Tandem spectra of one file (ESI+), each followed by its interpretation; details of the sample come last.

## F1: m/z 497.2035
70.065 999 C4H8N+
72.081 312 C4H10N+
84.044 103 C4H6NO+
84.081 226 C5H10N+
86.096 592 C5H12N+
110.071 189 C5H8N3+
116.071 140 C5H10NO2+
120.081 153 C8H10N+
129.102 246 C6H13N2O+
136.076 123 C8H10NO+
269.093 192
382.177 182 C16H29N3NaO4S+
384.120 148 C14H23N3NaO6S+
497.204 202 C20H34N4NaO7S+ (precursor)
Identity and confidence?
Likely formula C20H34N4O7S ([M+Na]+, ion C20H34N4NaO7S+). Estimated probability 0.85. tR 2.6 min.

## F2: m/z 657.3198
70.065 999 C4H8N+
72.081 65 C4H10N+
86.096 63 C5H12N+
115.087 26
120.081 50 C8H10N+
129.102 26
143.118 33
169.097 32
171.113 33
217.133 262 C13H17N2O+
245.113 920
268.165 48 C13H22N3O3+
387.239 22
489.233 24
Annotation?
Likely formula C30H46N6O9 ([M+Na]+, ion C30H46N6NaO9+). Another ion of the same compound would help confirm this. Estimated probability 0.70. tR 2.6 min.

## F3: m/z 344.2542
70.065 75 C4H8N+
72.081 158 C4H10N+
74.060 40 C3H8NO+
86.096 999 C5H12N+
87.100 44
142.123 166 C8H16NO+
185.165 250 C10H21N2O+
187.144 94 C9H19N2O2+
199.181 254 C11H23N2O+
213.160 81 C11H21N2O2+
215.139 71 C10H19N2O3+
227.175 70 C12H23N2O2+
231.134 56 C10H19N2O4+
233.149 44 C10H21N2O4+
What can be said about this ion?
[M+H]+ of C17H33N3O4; a weak lead is Leu-Ile-Val, CCC(C)C(NC(=O)C(N)CC(C)C)C(=O)NC(C(=O)O)C(C)C or something close to it. Estimated probability 0.51. tR 2.6 min.
Structure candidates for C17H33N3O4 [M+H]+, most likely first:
0.05 Leu-Leu-Val, CC(C)CC(N)C(=O)NC(CC(C)C)C(=O)NC(C(=O)O)C(C)C
0.03 Ile-Leu-Val, CCC(C)C(N)C(=O)NC(CC(C)C)C(=O)NC(C(=O)O)C(C)C
0.03 Leu-Ile-Val, CCC(C)C(NC(=O)C(N)CC(C)C)C(=O)NC(C(=O)O)C(C)C
0.89 something else

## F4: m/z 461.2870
70.065 313 C4H8N+
72.081 35
86.096 199 C5H12N+
110.071 999 C5H8N3+
111.075 45
138.066 64 C6H8N3O+
178.134 176 C10H16N3+
183.149 72 C10H19N2O+
206.129 51 C11H16N3O+
223.155 485 C11H19N4O+
224.159 64
229.154 167 C11H21N2O3+
251.150 564 C12H19N4O2+
252.154 83
What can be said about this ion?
Ion formula probably C23H37N6O4+. Another ion of the same compound would help confirm this. Estimated probability 0.89. tR 2.6 min.

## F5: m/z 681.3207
70.065 999 C4H8N+
72.081 141 C4H10N+
84.081 98 C5H10N+
86.060 370 C4H8NO+
86.096 370 C5H12N+
116.071 188 C5H10NO2+
129.102 127 C6H13N2O+
136.076 82 C8H10NO+
143.082 105 C6H11N2O2+
171.076 200 C7H11N2O3+
302.170 188
409.220 192
455.227 84
681.324 82 C32H46N6NaO9+ (precursor)
Which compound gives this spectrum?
[M+Na]+ of C32H46N6O9; a weak lead is CC(NC(=O)C(N)C(C)C)C(=O)N1CCCC1C(=O)NC(Cc1ccccc1)C(=O)N1CCCC1C(=O)NC(CCC(=O)O)C(=O)O or something close to it. Likely class: Carboxylic acids and derivatives. Another ion of the same compound would help confirm this. Estimated probability 0.61. tR 2.7 min.

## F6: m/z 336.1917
70.065 117 C4H8N+
72.081 96 C4H10N+
86.096 999 C5H12N+
87.100 36
116.071 44 C5H10NO2+
120.081 294 C8H10N+
129.102 35
143.118 137 C7H15N2O+
152.032 35
166.086 370 C9H12NO2+
171.113 157 C8H15N2O2+
177.102 63 C10H13N2O+
181.074 41
223.108 185 C11H15N2O3+
Annotation?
[M+H]+ of C17H25N3O4; a weak lead is Ile-Gly-Phe, CCC(C)C(N)C(=O)NCC(=O)NC(Cc1ccccc1)C(=O)O or something close to it. Estimated probability 0.60. tR 2.7 min.
Structure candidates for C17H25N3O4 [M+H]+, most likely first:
0.60 Ile-Gly-Phe, CCC(C)C(N)C(=O)NCC(=O)NC(Cc1ccccc1)C(=O)O
0.15 Leu-Gly-Phe, CC(C)CC(N)C(=O)NCC(=O)NC(Cc1ccccc1)C(=O)O
0.25 something else

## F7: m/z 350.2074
70.065 201 C4H8N+
72.081 33
84.081 30
86.096 998 C5H12N+
87.100 38
116.071 35
120.081 219 C8H10N+
129.103 36
157.134 999 C8H17N2O+
158.137 104
166.086 190 C9H12NO2+
185.129 235 C9H17N2O2+
191.118 30
237.123 29
Best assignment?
Likely formula C18H27N3O4 ([M+H]+, ion C18H28N3O4+). Estimated probability 0.99. tR 2.7 min.
Structure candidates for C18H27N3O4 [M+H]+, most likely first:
0.08 Ala-Ile-Phe, CCC(C)C(NC(=O)C(C)N)C(=O)NC(Cc1ccccc1)C(=O)O
0.05 Leu-Ala-Phe, CC(C)CC(N)C(=O)NC(C)C(=O)NC(Cc1ccccc1)C(=O)O
0.87 something else

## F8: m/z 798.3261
70.065 999 C4H8N+
72.081 238 C4H10N+
84.081 218 C5H10N+
86.060 93 C4H8NO+
86.096 357 C5H12N+
110.071 131 C5H8N3+
115.087 89 C5H11N2O+
116.071 82 C5H10NO2+
129.102 146 C6H13N2O+
143.082 102 C6H11N2O2+
155.081 106 C7H11N2O2+
212.103 68 C9H14N3O3+
226.118 83 C10H16N3O3+
229.155 76 C11H21N2O3+
Best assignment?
Likely formula C35H49N7O13 ([M+Na]+, ion C35H49N7NaO13+). Another ion of the same compound would help confirm this. Estimated probability 0.81. tR 2.7 min.

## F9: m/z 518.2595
70.065 989 C4H8N+
72.081 496 C4H10N+
84.081 125 C5H10N+
86.096 503 C5H12N+
116.071 148 C5H10NO2+
120.081 101 C8H10N+
129.102 255 C6H13N2O+
155.081 184 C7H11N2O2+
306.106 999 C12H17N3NaO5+
307.109 121
373.185 184 C17H26N4NaO4+
419.190 652 C18H28N4NaO6+ loss of C5H9NO
420.193 119
518.260 668 C23H37N5NaO7+ (precursor)
Best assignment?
Ion formula probably C23H37N5NaO7+. This scan alone may not settle the call. Estimated probability 0.69. tR 2.7 min.

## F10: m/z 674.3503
70.065 999 C4H8N+
72.081 75 C4H10N+
84.044 49 C4H6NO+
84.081 74 C5H10N+
86.097 159 C5H12N+
110.071 50 C5H8N3+
116.071 257 C5H10NO2+
120.081 168 C8H10N+
129.102 75 C6H13N2O+
183.150 47 C10H19N2O+
217.133 102 C13H17N2O+
226.119 47 C10H16N3O3+
227.102 69 C10H15N2O4+
245.128 59 C14H17N2O2+
What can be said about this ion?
[M+H]+ of C32H47N7O9; a weak lead is CC(C)C(NC(=O)C(CO)NC(=O)C(CCC(N)=O)NC(=O)C1CCCN1C(=O)C1CCCN1C(=O)C(N)Cc1ccccc1)C(=O)O or something close to it. This scan alone may not settle the call. Estimated probability 0.51. tR 2.8 min.
Structure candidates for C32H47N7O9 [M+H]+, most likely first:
0.51 CC(C)C(NC(=O)C(CO)NC(=O)C(CCC(N)=O)NC(=O)C1CCCN1C(=O)C1CCCN1C(=O)C(N)Cc1ccccc1)C(=O)O
0.49 something else

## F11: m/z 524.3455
70.065 999 C4H8N+
72.081 216 C4H10N+
86.097 304 C5H12N+
116.071 412 C5H10NO2+
129.102 58 C6H13N2O+
136.076 64 C8H10NO+
169.134 805 C9H17N2O+
170.137 68
185.165 143 C10H21N2O+
197.129 565 C10H17N2O2+
198.133 83
213.160 92 C11H21N2O2+
310.212 91 C16H28N3O3+
312.191 149 C15H26N3O4+
What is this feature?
[M+H]+ of C26H45N5O6; a weak lead is CC(C)CC(NC(=O)C(N)C(C)C)C(=O)N1CCCC1C(=O)NC(C(=O)N1CCCC1C(=O)O)C(C)C or something close to it. Likely class: Polypeptides. Estimated probability 0.59. tR 2.8 min.
Structure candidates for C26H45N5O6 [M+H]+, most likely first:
0.59 CC(C)CC(NC(=O)C(N)C(C)C)C(=O)N1CCCC1C(=O)NC(C(=O)N1CCCC1C(=O)O)C(C)C
0.03 CCC(C)C(NC(=O)C(N)C(C)C)C(=O)N1CCCC1C(=O)NC(C(=O)N1CCCC1C(=O)O)C(C)C (in silico)
0.38 something else

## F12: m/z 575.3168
70.065 999 C4H8N+
72.081 190 C4H10N+
86.096 417 C5H12N+
110.071 626 C5H8N3+
116.071 431 C5H10NO2+
129.102 133 C6H13N2O+
178.134 149 C10H16N3+
183.150 698 C10H19N2O+
211.144 409 C11H19N2O2+
223.155 525 C11H19N4O+
251.150 421
326.208 128 C16H28N3O4+
462.232 120 C20H33N5NaO6+
575.317 123 C26H44N6NaO7+ (precursor)
Identity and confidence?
[M+Na]+ of C26H44N6O7; a weak lead is CCC(C)C(NC(=O)C(N)CC(N)=O)C(=O)N1CCCC1C(=O)N1CCCC1C(=O)NC(CC(C)C)C(=O)O or something close to it. Another ion of the same compound would help confirm this. Estimated probability 0.51. tR 2.8 min.

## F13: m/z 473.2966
70.065 621 C4H8N+
72.081 205 C4H10N+
84.081 80 C5H10N+
86.097 999 C5H12N+
87.100 70
102.055 57 C4H8NO2+
116.071 109 C5H10NO2+
129.103 88 C6H13N2O+
183.150 99 C10H19N2O+
201.124 46 C9H17N2O3+
215.139 208 C10H19N2O3+
229.155 157 C11H21N2O3+
231.170 177 C11H23N2O3+
243.134 283 C11H19N2O4+
Annotation?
Ion formula probably C22H41N4O7+. Estimated probability 0.73. tR 2.8 min.

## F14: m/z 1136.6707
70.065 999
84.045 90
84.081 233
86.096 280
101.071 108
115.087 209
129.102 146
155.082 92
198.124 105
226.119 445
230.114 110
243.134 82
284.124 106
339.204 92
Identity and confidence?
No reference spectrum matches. No confident formula. Small ions: 155.082 C7H11N2O2+, 129.102 C6H13N2O+, 115.087 C5H11N2O+, 101.071 C4H9N2O+, 86.096 C5H12N+, 84.081 C5H10N+, 84.045 C4H6NO+, 70.065 C4H8N+. Often a marker: 86.096 (leucine or isoleucine immonium), 84.081 (lysine or pipecolate immonium), 70.065 (proline immonium); isomers are possible. tR 2.8 min.

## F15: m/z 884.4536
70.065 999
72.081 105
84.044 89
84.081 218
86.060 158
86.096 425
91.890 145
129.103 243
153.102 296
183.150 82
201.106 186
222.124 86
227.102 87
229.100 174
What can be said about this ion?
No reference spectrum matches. No confident formula. Small ions: 153.102 C8H13N2O+, 129.103 C6H13N2O+, 86.096 C5H12N+, 86.060 C4H8NO+, 84.081 C5H10N+, 84.044 C4H6NO+, 72.081 C4H10N+, 70.065 C4H8N+. Often a marker: 86.096 (leucine or isoleucine immonium), 84.081 (lysine or pipecolate immonium), 70.065 (proline immonium); isomers are possible. tR 2.8 min.

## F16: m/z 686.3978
70.065 999 C4H8N+
86.096 68 C5H12N+
112.087 285 C5H10N3+
115.087 47 C5H11N2O+
120.081 52 C8H10N+
127.087 110 C6H11N2O+
140.082 54 C6H10N3O+
154.098 61 C7H12N3O+
155.082 149 C7H11N2O2+
157.108 116 C6H13N4O+
169.108 450 C7H13N4O+
197.104 138 C8H13N4O2+
217.133 61 C13H17N2O+
229.155 265 C11H21N2O3+
Annotation?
[M+H]+ of C33H51N9O7; a weak lead is CCC(C)C(NC(=O)C1CCCN1C(=O)C(Cc1ccccc1)NC(=O)C1CCCN1C(=O)CNC(=O)C(N)CCCNC(=N)N)C(=O)O or something close to it. Estimated probability 0.60. tR 2.8 min.
Structure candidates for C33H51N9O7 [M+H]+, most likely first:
0.60 CCC(C)C(NC(=O)C1CCCN1C(=O)C(Cc1ccccc1)NC(=O)C1CCCN1C(=O)CNC(=O)C(N)CCCNC(=N)N)C(=O)O
0.40 something else

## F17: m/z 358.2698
69.070 26
70.065 205 C4H8N+
72.081 33
84.081 27
86.096 999 C5H12N+
87.100 41
116.071 49 C5H10NO2+
120.081 36
129.103 21
132.102 25
199.181 350 C11H23N2O+
200.184 49
227.176 139 C12H23N2O2+
245.186 46 C12H25N2O3+
Annotation?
Likely formula C18H35N3O4 ([M+H]+, ion C18H36N3O4+). Estimated probability 0.97. tR 2.8 min.
Structure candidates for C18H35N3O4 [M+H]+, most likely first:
0.15 Leu-leu-leu, CC(C)CC(N)C(=O)NC(CC(C)C)C(=O)NC(CC(C)C)C(=O)O
0.04 Ile-Ile-Ile, CCC(C)C(N)C(=O)NC(C(=O)NC(C(=O)O)C(C)CC)C(C)CC
0.81 something else

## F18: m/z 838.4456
70.065 999 C4H8N+
120.081 59 C8H10N+
127.087 93 C6H11N2O+
155.082 588 C7H11N2O2+
183.150 536 C10H19N2O+
184.153 53
213.087 55 C9H13N2O4+
217.133 191 C13H17N2O+
230.113 330 C9H16N3O4+
240.171 93 C12H22N3O2+
245.128 80 C14H17N2O2+
252.134 148 C12H18N3O3+
337.223 240
365.218 86
What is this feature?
[M+H]+ of C41H59N9O10; a weak lead is CCC(C)C(NC(=O)C1CCCN1C(=O)CNC(=O)C1CCCN1C(=O)C(Cc1ccccc1)NC(=O)C1CCCN1)C(=O)N1CCCC1C(=O)NC(CC(N)=O)C(=O)O or something close to it. Likely class: Peptidomimetics. Estimated probability 0.51. tR 2.8 min.
Structure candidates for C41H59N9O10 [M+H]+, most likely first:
0.42 CCC(C)C(NC(=O)C1CCCN1C(=O)CNC(=O)C1CCCN1C(=O)C(Cc1ccccc1)NC(=O)C1CCCN1)C(=O)N1CCCC1C(=O)NC(CC(N)=O)C(=O)O
0.03 CC(C)CC(NC(=O)C1CCCN1C(=O)CNC(=O)C1CCCN1C(=O)C(Cc1ccccc1)NC(=O)C1CCCN1)C(=O)N1CCCC1C(=O)NC(CC(N)=O)C(=O)O (in silico)
0.55 something else

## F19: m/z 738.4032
70.065 999 C4H8N+
86.097 420 C5H12N+
110.071 392 C5H8N3+
116.071 334 C5H10NO2+
152.082 520 C7H10N3O+
183.150 798 C10H19N2O+
211.144 519 C11H19N2O2+
223.156 159 C11H19N4O+
236.103 226 C11H14N3O3+
247.155 395
264.098 166 C12H14N3O4+
275.150 152
293.161 421
326.207 162 C16H28N3O4+
What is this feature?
Ion formula probably C34H56N7O11+. Estimated probability 0.76. tR 2.8 min.

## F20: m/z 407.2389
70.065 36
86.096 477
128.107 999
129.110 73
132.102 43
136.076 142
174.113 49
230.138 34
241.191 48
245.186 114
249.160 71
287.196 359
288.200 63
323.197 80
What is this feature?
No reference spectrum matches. Ranked ion formulas (unconfirmed): C18H35N2O8+, score 0.54. Under C18H35N2O8+: peaks explained: 323.197 C17H27N2O4+, 287.196 C14H27N2O4+, 245.186 C12H25N2O3+, 241.191 C13H25N2O2+, 174.113 C8H16NO3+, 136.076 C8H10NO+, 132.102 C6H14NO2+, 128.107 C7H14NO+, 86.096 C5H12N+. Precursor loses C6H10O5 to 245.186. tR 2.8 min.

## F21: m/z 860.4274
70.065 999 C4H8N+
72.081 81 C4H10N+
84.044 52 C4H6NO+
84.081 89 C5H10N+
86.060 126 C4H8NO+
86.096 272 C5H12N+
101.071 56 C4H9N2O+
110.072 54 C5H8N3+
120.081 110 C8H10N+
129.103 188 C6H13N2O+
183.150 71 C10H19N2O+
229.155 88 C11H21N2O3+
514.060 52
770.889 56
Which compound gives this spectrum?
Likely formula C41H59N9O10 ([M+Na]+, ion C41H59N9NaO10+). Another ion of the same compound would help confirm this. Estimated probability 0.86. tR 2.8 min.

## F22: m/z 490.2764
70.065 999 C4H8N+
72.081 267 C4H10N+
84.081 85 C5H10N+
86.096 510 C5H12N+
104.053 164
114.091 160 C6H12NO+
116.071 340 C5H10NO2+
120.081 204 C8H10N+
136.076 145 C8H10NO+
217.134 71 C13H17N2O+
227.175 223 C12H23N2O2+
229.155 424 C11H21N2O3+
255.171 81 C13H23N2O3+
263.139 155 C14H19N2O3+
Annotation?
Likely formula C22H39N3O9 ([M+H]+, ion C22H40N3O9+). This scan alone may not settle the call. Estimated probability 0.85. tR 2.8 min.

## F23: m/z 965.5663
70.065 999 C4H8N+
86.097 375 C5H12N+
91.889 40
98.060 148 C5H8NO+
126.055 116 C6H8NO2+
126.092 37
129.102 35
183.149 225 C10H19N2O+
195.113 39
211.144 161 C11H19N2O2+
212.104 31
215.139 148 C10H19N2O3+
308.197 69 C16H26N3O3+
391.234 36
Identity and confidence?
Ion formula probably C45H77N10O13+. Estimated probability 0.61. tR 2.8 min.
Structure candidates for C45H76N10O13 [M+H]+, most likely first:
0.12 CCC(C)C(N)C(=O)N1CCCC1C(=O)N1CCCC1C(=O)NC(CC(C)C)C(=O)NC(C(=O)NC(CCC(N)=O)C(=O)NC(C(=O)N1CCCC1C(=O)NC(C(=O)O)C(C)C)C(C)O)C(C)O
0.88 something else

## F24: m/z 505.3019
70.065 852 C4H8N+
71.069 32
72.081 33
84.081 13
86.096 168 C5H12N+
120.081 37
129.102 14
136.076 189 C8H10NO+
137.079 18
183.150 48 C10H19N2O+
229.155 999 C11H21N2O3+
230.158 127
249.160 83 C14H21N2O2+
250.163 15
What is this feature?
[M+H]+ of C26H40N4O6; a weak lead is CCC(C)C(NC(=O)C1CCCN1C(=O)C(NC(=O)C(N)Cc1ccc(O)cc1)C(C)CC)C(=O)O or something close to it. Estimated probability 0.53. tR 2.9 min.

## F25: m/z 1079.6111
70.065 999 C4H8N+
86.097 622 C5H12N+
98.060 197 C5H8NO+
126.055 175 C6H8NO2+
126.092 105 C7H12NO+
167.118 93 C9H15N2O+
183.150 195 C10H19N2O+
195.113 104 C10H15N2O2+
200.140 460 C9H18N3O2+
211.144 112 C11H19N2O2+
215.139 346 C10H19N2O3+
228.134 105 C10H18N3O3+
308.197 205 C16H26N3O3+
325.187 84
Which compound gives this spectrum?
[M+H]+ of C49H82N12O15; a weak lead is CCC(C)C(NC(=O)C(N)CC(N)=O)C(=O)N1CCCC1C(=O)N1CCCC1C(=O)NC(CC(C)C)C(=O)NC(C(=O)NC(CCC(N)=O)C(=O)NC(C(=O)N1CCCC1C(=O)NC(C(=O)O)C(C)C)C(C)O)C(C)O or something close to it. Estimated probability 0.52. tR 2.9 min.
Structure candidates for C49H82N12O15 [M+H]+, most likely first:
0.25 CCC(C)C(NC(=O)C(N)CC(N)=O)C(=O)N1CCCC1C(=O)N1CCCC1C(=O)NC(CC(C)C)C(=O)NC(C(=O)NC(CCC(N)=O)C(=O)NC(C(=O)N1CCCC1C(=O)NC(C(=O)O)C(C)C)C(C)O)C(C)O
0.75 something else

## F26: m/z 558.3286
70.065 999 C4H8N+
71.069 47
72.081 142 C4H10N+
86.096 31
98.060 95 C5H8NO+
126.055 99 C6H8NO2+
166.086 30
171.149 89 C9H19N2O+
195.113 53 C10H15N2O2+
199.144 45 C10H19N2O2+
263.139 656 C14H19N2O3+
264.142 103
360.192 764 C19H26N3O4+
361.195 161
Identity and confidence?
[M+H]+ of C29H43N5O6; probably CC(C)C(N)C(=O)NC(C(=O)N1CCCC1C(=O)N1CCCC1C(=O)NC(Cc1ccccc1)C(=O)O)C(C)C or a near isomer. Estimated probability 0.79. tR 2.9 min.
Structure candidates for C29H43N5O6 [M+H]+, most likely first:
0.79 CC(C)C(N)C(=O)NC(C(=O)N1CCCC1C(=O)N1CCCC1C(=O)NC(Cc1ccccc1)C(=O)O)C(C)C
0.21 something else

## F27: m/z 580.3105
70.065 999 C4H8N+
72.081 309 C4H10N+
84.081 98 C5H10N+
86.097 449 C5H12N+
110.071 184 C5H8N3+
116.071 93 C5H10NO2+
129.102 141 C6H13N2O+
138.053 190 C5H9NNaO2+
239.137 121 C10H20N2NaO3+
245.114 99 C10H17N2O5+
336.189 246
433.242 386 C20H34N4NaO5+
434.246 144
580.310 197 C29H43N5NaO6+ (precursor)
What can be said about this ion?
[M+Na]+ of C29H43N5O6; probably CC(C)C(N)C(=O)NC(C(=O)N1CCCC1C(=O)N1CCCC1C(=O)NC(Cc1ccccc1)C(=O)O)C(C)C or a near isomer. Another ion of the same compound would help confirm this. Estimated probability 0.74. tR 2.9 min.

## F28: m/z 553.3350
70.065 655 C4H8N+
72.081 33
86.096 170 C5H12N+
98.060 60 C5H8NO+
126.055 62 C6H8NO2+
155.118 40 C8H15N2O+
183.113 31
195.113 35
200.140 205 C9H18N3O2+
228.134 51 C10H18N3O3+
229.155 648 C11H21N2O3+
230.158 67
326.207 999 C16H28N3O4+
327.211 186
What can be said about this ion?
[M+H]+ of C26H44N6O7; a weak lead is CCC(C)C(NC(=O)C(N)CC(N)=O)C(=O)N1CCCC1C(=O)N1CCCC1C(=O)NC(CC(C)C)C(=O)O or something close to it. Estimated probability 0.53. tR 2.9 min.
Structure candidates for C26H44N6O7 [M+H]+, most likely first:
0.30 CCC(C)C(NC(=O)C(N)CC(N)=O)C(=O)N1CCCC1C(=O)N1CCCC1C(=O)NC(CC(C)C)C(=O)O
0.10 CCC(C)C(NC(=O)C1CCCN1C(=O)C1CCCN1C(=O)C(NC(=O)C(N)CC(N)=O)C(C)CC)C(=O)O (in silico)
0.60 something else

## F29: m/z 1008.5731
70.065 999 C4H8N+
72.081 120 C4H10N+
84.045 190 C4H6NO+
86.096 159 C5H12N+
101.071 352 C4H9N2O+
115.087 221 C5H11N2O+
169.134 162 C9H17N2O+
197.129 154 C10H17N2O2+
198.124 104 C9H16N3O2+
215.139 63 C10H19N2O3+
226.119 483 C10H16N3O3+
230.114 241 C9H16N3O4+
243.134 101 C11H19N2O4+
339.203 159
Identity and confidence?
Ion formula probably C46H78N11O14+. Estimated probability 0.89. tR 2.9 min.

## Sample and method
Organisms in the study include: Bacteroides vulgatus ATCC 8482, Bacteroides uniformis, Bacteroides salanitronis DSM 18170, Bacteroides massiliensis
Mass spectrometer: Q Exactive
Preparation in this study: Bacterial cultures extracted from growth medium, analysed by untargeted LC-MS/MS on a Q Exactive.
This injection: time: 0 h; treatment: bile acids added; strain: G010509575 | Faecalibacterium Prausnitzii ATCC 27768; material: bacterial culture
Title: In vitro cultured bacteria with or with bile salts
Keywords: Bile acids, Mono-culture
Repository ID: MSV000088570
